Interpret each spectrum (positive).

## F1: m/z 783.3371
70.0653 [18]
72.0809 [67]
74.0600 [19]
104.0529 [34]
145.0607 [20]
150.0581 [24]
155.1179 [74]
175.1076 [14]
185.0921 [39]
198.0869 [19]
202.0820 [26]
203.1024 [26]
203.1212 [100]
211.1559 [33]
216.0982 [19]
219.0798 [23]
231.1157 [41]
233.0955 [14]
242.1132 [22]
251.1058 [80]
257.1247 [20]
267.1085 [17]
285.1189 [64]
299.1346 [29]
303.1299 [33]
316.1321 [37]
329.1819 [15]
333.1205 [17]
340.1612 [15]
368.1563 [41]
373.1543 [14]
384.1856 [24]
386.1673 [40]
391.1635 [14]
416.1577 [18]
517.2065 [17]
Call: Fragments with one fitting formula: 155.1179 C8H15N2O+, 145.0607 C5H9N2O3+, 74.0600 C3H8NO+, 72.0809 C4H10N+, 70.0653 C4H8N+. Possible markers: 70.0653 (proline immonium). Formula: undetermined. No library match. tR 2.7 min.

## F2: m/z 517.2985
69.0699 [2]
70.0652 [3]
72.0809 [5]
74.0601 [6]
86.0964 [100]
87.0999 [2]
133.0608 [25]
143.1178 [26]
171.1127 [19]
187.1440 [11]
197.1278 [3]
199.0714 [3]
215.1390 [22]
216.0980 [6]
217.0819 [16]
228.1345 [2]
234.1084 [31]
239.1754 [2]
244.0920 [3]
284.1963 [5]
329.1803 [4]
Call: Best ion formula, uncertain: C22H41N6O8+. tR 2.8 min.
Annotated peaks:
  72.0809: C4H10N+
  74.0601: C3H8NO+
  86.0964: C5H12N+
  133.0608: C4H9N2O3+
  143.1178: C7H15N2O+
  171.1127: C8H15N2O2+
  187.1440: C9H19N2O2+
  215.1390: C10H19N2O3+
  216.0980: C8H14N3O4+
  217.0819: C8H13N2O5+
  234.1084: C8H16N3O5+
  284.1963: C14H26N3O3+

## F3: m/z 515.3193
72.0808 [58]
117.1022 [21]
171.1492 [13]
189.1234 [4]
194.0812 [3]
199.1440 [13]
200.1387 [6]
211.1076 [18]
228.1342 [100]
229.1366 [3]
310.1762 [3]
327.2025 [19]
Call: Likely formula C23H42N6O7 ([M+H]+, ion C23H43N6O7+). tR 2.8 min.
Annotated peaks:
  72.0808: C4H10N+
  117.1022: C5H13N2O+
  171.1492: C9H19N2O+
  189.1234: C8H17N2O3+
  199.1440: C10H19N2O2+
  200.1387: C9H18N3O2+
  211.1076: C10H15N2O3+
  228.1342: C10H18N3O3+
  327.2025: C15H27N4O4+

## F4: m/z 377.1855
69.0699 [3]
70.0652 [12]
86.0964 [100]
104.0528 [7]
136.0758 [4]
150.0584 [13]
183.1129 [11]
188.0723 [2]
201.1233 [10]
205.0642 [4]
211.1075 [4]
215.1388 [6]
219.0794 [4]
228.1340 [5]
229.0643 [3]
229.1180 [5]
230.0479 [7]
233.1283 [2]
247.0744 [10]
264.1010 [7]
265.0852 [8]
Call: Likely formula C15H28N4O5S ([M+H]+, ion C15H29N4O5S+). tR 2.8 min.
Ranked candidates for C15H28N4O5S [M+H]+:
  Ile-Asn-Met, CCC(C)C(N)C(=O)NC(CC(N)=O)C(=O)NC(CCSC)C(=O)O: 14%
  Leu-Asn-Met, CSCCC(NC(=O)C(CC(N)=O)NC(=O)C(N)CC(C)C)C(=O)O: 12%
  not listed: 74%
Annotated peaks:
  70.0652: C4H8N+
  86.0964: C5H12N+
  104.0528: C4H10NS+
  150.0584: C5H12NO2S+
  183.1129: C9H15N2O2+
  201.1233: C9H17N2O3+
  211.1075: C10H15N2O3+
  215.1388: C10H19N2O3+
  228.1340: C10H18N3O3+
  229.1180: C10H17N2O4+
  230.0479: C9H12NO4S+
  247.0744: C9H15N2O4S+
  264.1010: C9H18N3O4S+
  265.0852: C9H17N2O5S+

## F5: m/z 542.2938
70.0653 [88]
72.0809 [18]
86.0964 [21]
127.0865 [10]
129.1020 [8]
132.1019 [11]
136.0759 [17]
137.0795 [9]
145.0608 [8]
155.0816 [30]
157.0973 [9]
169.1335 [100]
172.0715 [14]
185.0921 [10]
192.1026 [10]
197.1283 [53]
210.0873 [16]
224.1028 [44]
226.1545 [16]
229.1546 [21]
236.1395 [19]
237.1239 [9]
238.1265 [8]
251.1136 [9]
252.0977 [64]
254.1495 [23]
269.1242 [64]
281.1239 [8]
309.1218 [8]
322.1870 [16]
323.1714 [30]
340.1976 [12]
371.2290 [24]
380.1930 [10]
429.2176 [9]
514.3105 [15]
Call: Best ion formula, uncertain: C23H40N7O8+. The call may need more than this one scan. tR 2.8 min.
Annotated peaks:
  70.0653: C4H8N+
  72.0809: C4H10N+
  86.0964: C5H12N+
  127.0865: C6H11N2O+
  129.1020: C6H13N2O+
  132.1019: C6H14NO2+
  136.0759: C8H10NO+
  145.0608: C5H9N2O3+
  155.0816: C7H11N2O2+
  157.0973: C7H13N2O2+
  169.1335: C9H17N2O+
  172.0715: C6H10N3O3+
  185.0921: C8H13N2O3+
  192.1026: C11H14NO2+
  197.1283: C10H17N2O2+
  210.0873: C9H12N3O3+
  224.1028: C10H14N3O3+
  226.1545: C11H20N3O2+
  229.1546: C11H21N2O3+
  236.1395: C12H18N3O2+
  237.1239: C12H17N2O3+
  251.1136: C11H15N4O3+
  252.0977: C11H14N3O4+
  254.1495: C12H20N3O3+
  269.1242: C11H17N4O4+
  323.1714: C15H23N4O4+
  371.2290: C17H31N4O5+
  380.1930: C17H26N5O5+

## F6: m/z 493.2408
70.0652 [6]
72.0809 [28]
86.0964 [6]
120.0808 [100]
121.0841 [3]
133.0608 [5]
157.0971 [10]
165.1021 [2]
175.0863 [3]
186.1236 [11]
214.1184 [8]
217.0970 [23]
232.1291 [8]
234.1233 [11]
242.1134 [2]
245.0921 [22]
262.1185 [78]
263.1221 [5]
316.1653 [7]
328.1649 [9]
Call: Likely formula C22H32N6O7 ([M+H]+, ion C22H33N6O7+). tR 2.8 min.
Ranked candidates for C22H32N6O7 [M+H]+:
  CC(C)C(NC(=O)C(CC(N)=O)NC(=O)C(N)Cc1ccccc1)C(=O)NC(CC(N)=O)C(=O)O (in silico): 6%
  CC(C)C(NC(=O)C(CC(N)=O)NC(=O)C(CC(N)=O)NC(=O)C(N)Cc1ccccc1)C(=O)O (in silico): 5%
  not listed: 89%
Annotated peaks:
  70.0652: C4H8N+
  72.0809: C4H10N+
  86.0964: C5H12N+
  120.0808: C8H10N+
  133.0608: C4H9N2O3+
  157.0971: C7H13N2O2+
  186.1236: C8H16N3O2+
  214.1184: C9H16N3O3+
  217.0970: C12H13N2O2+
  232.1291: C9H18N3O4+
  234.1233: C12H16N3O2+
  245.0921: C13H13N2O3+
  262.1185: C13H16N3O3+
  316.1653: C17H22N3O3+
  328.1649: C18H22N3O3+

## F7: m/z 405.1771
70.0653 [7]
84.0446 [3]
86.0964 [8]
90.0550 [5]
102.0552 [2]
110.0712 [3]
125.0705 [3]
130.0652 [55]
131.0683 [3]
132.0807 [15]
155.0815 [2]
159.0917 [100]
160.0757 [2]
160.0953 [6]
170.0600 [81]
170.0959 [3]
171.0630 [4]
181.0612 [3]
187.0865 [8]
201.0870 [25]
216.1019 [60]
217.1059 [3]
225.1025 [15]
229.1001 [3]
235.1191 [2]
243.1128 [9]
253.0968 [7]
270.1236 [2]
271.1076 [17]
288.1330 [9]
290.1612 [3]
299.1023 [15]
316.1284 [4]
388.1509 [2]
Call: [M+H]+ of C19H24N4O6; a weak lead is CC(NC(=O)C(CCC(=O)O)NC(=O)C(N)Cc1c[nH]c2ccccc12)C(=O)O or something close to it. Class: Polypeptides. tR 2.8 min.
Ranked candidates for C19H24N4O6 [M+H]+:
  CC(NC(=O)C(CCC(=O)O)NC(=O)C(N)Cc1c[nH]c2ccccc12)C(=O)O: 68%
  not listed: 32%
Annotated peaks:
  70.0653: C4H8N+
  86.0964: C5H12N+
  90.0550: C3H8NO2+
  130.0652: C9H8N+
  132.0807: C9H10N+
  159.0917: C10H11N2+
  170.0600: C11H8NO+
  187.0865: C11H11N2O+
  201.0870: C8H13N2O4+
  216.1019: C13H14NO2+
  225.1025: C14H13N2O+
  243.1128: C14H15N2O2+
  253.0968: C15H13N2O2+
  271.1076: C15H15N2O3+
  299.1023: C16H15N2O4+
  316.1284: C16H18N3O4+ loss of C3H7NO2

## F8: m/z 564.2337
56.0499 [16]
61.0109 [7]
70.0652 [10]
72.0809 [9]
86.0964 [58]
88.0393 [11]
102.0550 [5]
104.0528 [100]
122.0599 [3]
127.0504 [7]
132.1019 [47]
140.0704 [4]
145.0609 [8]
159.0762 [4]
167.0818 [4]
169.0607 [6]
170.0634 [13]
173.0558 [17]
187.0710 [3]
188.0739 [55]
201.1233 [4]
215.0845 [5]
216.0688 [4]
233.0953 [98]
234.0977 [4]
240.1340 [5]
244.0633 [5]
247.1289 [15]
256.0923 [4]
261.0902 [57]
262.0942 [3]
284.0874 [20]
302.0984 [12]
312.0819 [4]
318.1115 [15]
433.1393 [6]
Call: Fragments with one fitting formula: 173.0558 C6H9N2O4+, 169.0607 C7H9N2O3+, 145.0609 C5H9N2O3+, 132.1019 C6H14NO2+, 127.0504 C5H7N2O2+, 102.0550 C4H8NO2+, 88.0393 C3H6NO2+, 86.0964 C5H12N+, 72.0809 C4H10N+, 70.0652 C4H8N+, 56.0499 C3H6N+. Possible markers: 86.0964 (leucine or isoleucine immonium). Formula: undetermined. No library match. tR 2.8 min.

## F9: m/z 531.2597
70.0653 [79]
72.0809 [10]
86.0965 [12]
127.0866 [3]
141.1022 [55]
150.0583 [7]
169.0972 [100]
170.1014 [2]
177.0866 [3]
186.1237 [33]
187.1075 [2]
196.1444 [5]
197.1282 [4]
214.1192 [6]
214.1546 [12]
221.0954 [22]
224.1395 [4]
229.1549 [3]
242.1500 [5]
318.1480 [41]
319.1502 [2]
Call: Best ion formula, uncertain: C22H39N6O7S+. tR 2.9 min.
Ranked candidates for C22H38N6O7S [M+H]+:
  CSCCC(NC(=O)C(C)NC(=O)C1CCCN1C(=O)C(NC(=O)C(N)CC(N)=O)C(C)C)C(=O)O (in silico): 17%
  not listed: 83%
Annotated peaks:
  70.0653: C4H8N+
  72.0809: C4H10N+
  86.0965: C5H12N+
  141.1022: C7H13N2O+
  150.0583: C5H12NO2S+
  169.0972: C8H13N2O2+
  186.1237: C8H16N3O2+
  196.1444: C10H18N3O+
  197.1282: C10H17N2O2+
  214.1192: C9H16N3O3+
  214.1546: C10H20N3O2+
  224.1395: C11H18N3O2+
  242.1500: C11H20N3O3+

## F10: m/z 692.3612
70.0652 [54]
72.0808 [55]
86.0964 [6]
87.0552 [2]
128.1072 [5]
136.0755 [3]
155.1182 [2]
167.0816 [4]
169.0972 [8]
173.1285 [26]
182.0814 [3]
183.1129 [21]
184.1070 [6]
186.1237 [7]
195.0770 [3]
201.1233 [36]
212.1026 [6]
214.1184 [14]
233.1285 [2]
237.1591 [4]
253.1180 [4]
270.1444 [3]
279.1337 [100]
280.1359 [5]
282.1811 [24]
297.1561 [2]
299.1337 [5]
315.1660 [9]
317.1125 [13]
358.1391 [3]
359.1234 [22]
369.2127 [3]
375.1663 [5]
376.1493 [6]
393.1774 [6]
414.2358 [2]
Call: Best ion formula, uncertain: C32H50N7O10+. tR 2.9 min.
Annotated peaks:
  70.0652: C4H8N+
  72.0808: C4H10N+
  86.0964: C5H12N+
  128.1072: C7H14NO+
  169.0972: C8H13N2O2+
  173.1285: C8H17N2O2+
  183.1129: C9H15N2O2+
  186.1237: C8H16N3O2+
  201.1233: C9H17N2O3+
  212.1026: C9H14N3O3+
  214.1184: C9H16N3O3+
  253.1180: C12H17N2O4+
  279.1337: C14H19N2O4+
  282.1811: C14H24N3O3+
  299.1337: C11H23O9+
  317.1125: C16H17N2O5+
  359.1234: C18H19N2O6+
  375.1663: C18H23N4O5+
  376.1493: C18H22N3O6+
  393.1774: C18H25N4O6+

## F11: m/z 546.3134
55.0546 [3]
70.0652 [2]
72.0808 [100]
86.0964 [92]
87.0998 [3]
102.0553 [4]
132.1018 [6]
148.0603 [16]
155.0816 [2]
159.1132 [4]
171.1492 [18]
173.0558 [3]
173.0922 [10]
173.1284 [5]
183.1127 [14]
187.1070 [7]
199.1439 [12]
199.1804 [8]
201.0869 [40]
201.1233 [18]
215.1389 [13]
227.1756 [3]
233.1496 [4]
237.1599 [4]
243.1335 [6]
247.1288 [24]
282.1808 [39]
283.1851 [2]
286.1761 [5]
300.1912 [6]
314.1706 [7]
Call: Best ion formula, uncertain: C24H44N5O9+. tR 2.9 min.
Annotated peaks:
  72.0808: C4H10N+
  86.0964: C5H12N+
  132.1018: C6H14NO2+
  148.0603: C5H10NO4+
  171.1492: C9H19N2O+
  173.0922: C7H13N2O3+
  173.1284: C8H17N2O2+
  183.1127: C9H15N2O2+
  187.1070: C8H15N2O3+
  199.1439: C10H19N2O2+
  199.1804: C11H23N2O+
  201.0869: C8H13N2O4+
  201.1233: C9H17N2O3+
  215.1389: C10H19N2O3+
  243.1335: C11H19N2O4+
  247.1288: C10H19N2O5+
  282.1808: C14H24N3O3+
  286.1761: C13H24N3O4+
  300.1912: C14H26N3O4+
  314.1706: C14H24N3O5+

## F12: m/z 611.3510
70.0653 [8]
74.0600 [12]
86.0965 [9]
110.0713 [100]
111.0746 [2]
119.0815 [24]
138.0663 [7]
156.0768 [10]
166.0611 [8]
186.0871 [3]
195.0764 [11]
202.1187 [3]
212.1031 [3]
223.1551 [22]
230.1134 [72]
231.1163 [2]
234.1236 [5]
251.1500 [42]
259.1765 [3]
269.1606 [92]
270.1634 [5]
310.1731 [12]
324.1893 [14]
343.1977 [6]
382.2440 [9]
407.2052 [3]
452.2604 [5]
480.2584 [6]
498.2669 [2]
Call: Best ion formula, uncertain: C27H47N8O8+. tR 2.9 min.
Annotated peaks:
  70.0653: C4H8N+
  74.0600: C3H8NO+
  86.0965: C5H12N+
  110.0713: C5H8N3+
  119.0815: C4H11N2O2+
  138.0663: C6H8N3O+
  156.0768: C6H10N3O2+
  166.0611: C7H8N3O2+
  195.0764: C9H11N2O3+
  223.1551: C11H19N4O+
  230.1134: C9H16N3O4+
  234.1236: C12H16N3O2+
  251.1500: C12H19N4O2+
  269.1606: C12H21N4O3+
  452.2604: C20H34N7O5+

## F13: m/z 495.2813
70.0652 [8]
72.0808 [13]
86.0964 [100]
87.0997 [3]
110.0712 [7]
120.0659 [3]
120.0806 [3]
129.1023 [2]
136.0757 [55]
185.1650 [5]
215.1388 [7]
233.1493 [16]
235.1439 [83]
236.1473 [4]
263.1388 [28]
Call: Best ion formula, uncertain: C24H39N4O7+. tR 2.9 min.
Annotated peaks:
  70.0652: C4H8N+
  72.0808: C4H10N+
  86.0964: C5H12N+
  110.0712: C5H8N3+
  136.0757: C8H10NO+
  185.1650: C10H21N2O+
  215.1388: C10H19N2O3+
  233.1493: C10H21N2O4+
  235.1439: C13H19N2O2+
  263.1388: C14H19N2O3+

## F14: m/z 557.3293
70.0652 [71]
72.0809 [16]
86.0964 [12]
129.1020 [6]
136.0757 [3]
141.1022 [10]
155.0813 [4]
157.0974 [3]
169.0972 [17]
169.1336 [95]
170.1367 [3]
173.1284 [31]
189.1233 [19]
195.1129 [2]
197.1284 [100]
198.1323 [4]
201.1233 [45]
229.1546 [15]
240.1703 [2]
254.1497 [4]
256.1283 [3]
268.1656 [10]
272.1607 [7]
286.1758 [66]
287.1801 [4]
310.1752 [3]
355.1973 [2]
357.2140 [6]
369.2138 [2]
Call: Best ion formula, uncertain: C25H45N6O8+. tR 3.0 min.
Annotated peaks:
  70.0652: C4H8N+
  72.0809: C4H10N+
  86.0964: C5H12N+
  129.1020: C6H13N2O+
  141.1022: C7H13N2O+
  169.0972: C8H13N2O2+
  169.1336: C9H17N2O+
  173.1284: C8H17N2O2+
  189.1233: C8H17N2O3+
  197.1284: C10H17N2O2+
  201.1233: C9H17N2O3+
  229.1546: C11H21N2O3+
  268.1656: C13H22N3O3+
  272.1607: C12H22N3O4+
  286.1758: C13H24N3O4+
  357.2140: C16H29N4O5+

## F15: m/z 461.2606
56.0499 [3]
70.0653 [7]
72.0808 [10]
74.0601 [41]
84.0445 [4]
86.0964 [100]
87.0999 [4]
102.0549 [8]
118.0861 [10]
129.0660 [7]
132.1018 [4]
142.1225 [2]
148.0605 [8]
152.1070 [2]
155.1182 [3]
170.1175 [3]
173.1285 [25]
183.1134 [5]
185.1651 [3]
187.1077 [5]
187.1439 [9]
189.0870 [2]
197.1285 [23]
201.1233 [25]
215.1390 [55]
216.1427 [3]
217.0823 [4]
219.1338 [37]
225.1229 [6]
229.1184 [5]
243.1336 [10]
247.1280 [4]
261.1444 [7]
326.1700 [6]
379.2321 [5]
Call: Likely formula C20H36N4O8 ([M+H]+, ion C20H37N4O8+). tR 3.0 min.
Annotated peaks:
  70.0653: C4H8N+
  72.0808: C4H10N+
  74.0601: C3H8NO+
  86.0964: C5H12N+
  102.0549: C4H8NO2+
  118.0861: C5H12NO2+
  129.0660: C5H9N2O2+
  148.0605: C5H10NO4+
  173.1285: C8H17N2O2+
  183.1134: C9H15N2O2+
  187.1077: C8H15N2O3+
  187.1439: C9H19N2O2+
  197.1285: C10H17N2O2+
  201.1233: C9H17N2O3+
  215.1390: C10H19N2O3+
  217.0823: C8H13N2O5+
  219.1338: C9H19N2O4+
  225.1229: C11H17N2O3+
  229.1184: C10H17N2O4+
  243.1336: C11H19N2O4+
  261.1444: C11H21N2O5+
  326.1700: C15H24N3O5+
  379.2321: C18H35O8+ loss of C2H2N4

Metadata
Species named by the depositors: Mammalia
Mass spectrometer: Q Exactive
Material: in vitro digested food
Method: LC-MS/MS, Q Exactive, DDA
Extract: 50% methanol
Study: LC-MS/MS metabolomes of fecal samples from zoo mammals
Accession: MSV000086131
